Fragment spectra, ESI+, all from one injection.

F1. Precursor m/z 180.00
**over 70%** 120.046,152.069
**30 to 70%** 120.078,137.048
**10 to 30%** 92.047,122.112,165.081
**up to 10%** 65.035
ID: Reads as inorganic or metal-containing ion. A better scan would help confirm this. RT = 11.1 min

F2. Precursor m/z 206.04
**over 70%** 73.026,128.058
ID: Reads as inorganic or metal-containing ion. A better scan would help confirm this. RT = 11.1 min

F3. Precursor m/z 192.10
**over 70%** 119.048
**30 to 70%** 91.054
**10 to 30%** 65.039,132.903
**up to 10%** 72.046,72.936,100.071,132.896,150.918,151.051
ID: Reads as inorganic or metal-containing ion. A better scan would help confirm this. RT = 11.1 min

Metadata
Species: Mus musculus
Instrument: ABI Sciex 5600 TripleTOF
Study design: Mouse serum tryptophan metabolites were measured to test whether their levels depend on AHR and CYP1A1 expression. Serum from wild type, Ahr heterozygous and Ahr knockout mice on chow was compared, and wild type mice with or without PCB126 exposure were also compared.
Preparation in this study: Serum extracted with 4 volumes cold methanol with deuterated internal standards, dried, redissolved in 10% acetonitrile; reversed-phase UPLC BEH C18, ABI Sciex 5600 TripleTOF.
Treatment: untreated control
Material: serum
Genotype: wild type
Run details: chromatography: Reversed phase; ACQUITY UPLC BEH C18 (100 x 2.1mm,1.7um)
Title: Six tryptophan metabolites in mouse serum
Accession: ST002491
